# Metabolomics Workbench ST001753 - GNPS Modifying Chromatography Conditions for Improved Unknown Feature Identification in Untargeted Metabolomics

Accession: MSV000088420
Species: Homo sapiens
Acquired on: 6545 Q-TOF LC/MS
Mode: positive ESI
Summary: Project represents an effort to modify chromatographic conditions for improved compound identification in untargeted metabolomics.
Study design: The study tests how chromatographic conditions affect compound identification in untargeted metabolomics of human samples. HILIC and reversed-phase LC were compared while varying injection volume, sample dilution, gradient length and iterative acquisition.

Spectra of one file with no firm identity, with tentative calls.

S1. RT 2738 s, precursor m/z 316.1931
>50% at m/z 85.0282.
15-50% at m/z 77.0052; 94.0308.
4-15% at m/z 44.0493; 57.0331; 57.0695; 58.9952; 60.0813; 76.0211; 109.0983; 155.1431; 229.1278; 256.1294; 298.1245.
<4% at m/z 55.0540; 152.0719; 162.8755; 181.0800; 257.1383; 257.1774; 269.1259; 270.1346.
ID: Peaks explained: 85.0282 C4H5O2+, 77.0052 C2H5OS+. Ion formula probably C16H30NO3S+.

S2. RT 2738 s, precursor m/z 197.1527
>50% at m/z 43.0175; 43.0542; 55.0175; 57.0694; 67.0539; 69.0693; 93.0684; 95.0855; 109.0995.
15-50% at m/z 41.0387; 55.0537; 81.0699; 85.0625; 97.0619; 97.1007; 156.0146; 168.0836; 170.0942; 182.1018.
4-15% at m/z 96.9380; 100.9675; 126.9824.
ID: Fragments: 95.0855 C7H11+, 69.0693 C5H9+, 67.0539 C5H7+, 57.0694 C4H9+, 43.0542 C3H7+, 43.0175 C2H3O+. Composition C12H21O2+; not identified further.

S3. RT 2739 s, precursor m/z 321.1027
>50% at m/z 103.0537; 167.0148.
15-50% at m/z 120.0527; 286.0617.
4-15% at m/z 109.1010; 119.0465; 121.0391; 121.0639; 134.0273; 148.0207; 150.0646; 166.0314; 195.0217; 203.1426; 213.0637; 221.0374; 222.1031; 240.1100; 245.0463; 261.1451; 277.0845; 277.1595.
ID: Fragments: 286.0617 C14H12N3O2S+, 167.0148 C8H7O2S+, 166.0314 C8H8NOS+, 103.0537 C8H7+. Likely formula C14H16N4O3S ([M+H]+, ion C14H17N4O3S+). Class: Benzene and substituted derivatives.
Candidates for C14H16N4O3S [M+H]+, with the chance of each: Cc1cnc(C(=O)NCCc2ccc(S(N)(=O)=O)cc2)cn1, p=0.38 | Cc1cncc(C(=O)NCCc2ccc(S(N)(=O)=O)cc2)n1, p=0.05 | none of these, p=0.57

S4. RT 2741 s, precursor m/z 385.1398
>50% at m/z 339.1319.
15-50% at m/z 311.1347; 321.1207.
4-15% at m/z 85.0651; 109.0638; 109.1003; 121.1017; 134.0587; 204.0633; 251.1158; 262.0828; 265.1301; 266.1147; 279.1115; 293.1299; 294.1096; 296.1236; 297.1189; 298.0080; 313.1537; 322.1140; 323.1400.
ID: Assigned ions: 339.1319 C19H19N2O4+, 313.1537 C18H21N2O3+, 293.1299 C18H17N2O2+. Ion formula probably C20H21N2O6+.

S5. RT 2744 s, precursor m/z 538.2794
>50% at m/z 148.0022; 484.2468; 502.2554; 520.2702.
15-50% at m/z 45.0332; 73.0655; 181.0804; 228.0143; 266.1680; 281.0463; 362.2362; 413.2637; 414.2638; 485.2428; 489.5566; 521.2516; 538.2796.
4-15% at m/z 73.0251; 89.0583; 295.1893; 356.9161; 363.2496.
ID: Neutral losses: NH3 to 521.2516, H2O to 520.2702, 2 H2O to 502.2554, 3 H2O to 484.2468. Fragment formulas: 520.2702 C26H43NNaO6S+, 413.2637 C24H38NaO4+. [M+Na]+ of C26H45NO7S; probably Taurocholic acid, CC(CCC(=O)NCCS(=O)(=O)O)C1CCC2C3C(O)CC4CC(O)CCC4(C)C3CC(O)C12C or a near isomer. Class: Steroids and steroid derivatives.
Candidates for C26H45NO7S [M+Na]+, with the chance of each: Taurocholic acid, CC(CCC(=O)NCCS(=O)(=O)O)C1CCC2C3C(O)CC4CC(O)CCC4(C)C3CC(O)C12C, p=0.16 | CC(CCC(=O)NCCS(=O)(=O)O)C1CCC2C3CC(O)C4CC(O)CCC4(C)C3CC(O)C12C, p=0.11 | none of these, p=0.73

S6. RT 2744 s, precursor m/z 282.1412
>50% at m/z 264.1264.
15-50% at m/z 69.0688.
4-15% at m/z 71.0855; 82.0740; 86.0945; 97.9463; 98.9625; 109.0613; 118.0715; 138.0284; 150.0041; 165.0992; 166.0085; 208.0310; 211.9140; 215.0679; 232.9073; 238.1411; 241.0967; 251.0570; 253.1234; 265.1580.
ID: By mass alone: 138.0284 C5H4N3O2+, 71.0855 C5H11+, 69.0688 C5H9+. Formula: undetermined. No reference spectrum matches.

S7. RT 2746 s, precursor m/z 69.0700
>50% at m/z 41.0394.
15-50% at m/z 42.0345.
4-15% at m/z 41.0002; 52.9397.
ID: Neutral losses: C2H4 to 41.0394. Ion formula probably C5H9+.

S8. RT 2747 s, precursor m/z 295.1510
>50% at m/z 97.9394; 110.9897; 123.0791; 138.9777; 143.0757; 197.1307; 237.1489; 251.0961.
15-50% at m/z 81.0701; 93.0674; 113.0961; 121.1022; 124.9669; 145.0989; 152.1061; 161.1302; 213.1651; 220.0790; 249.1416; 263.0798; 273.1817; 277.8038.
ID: By mass alone: 121.1022 C9H13+, 81.0701 C6H9+. Formula: undetermined. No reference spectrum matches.
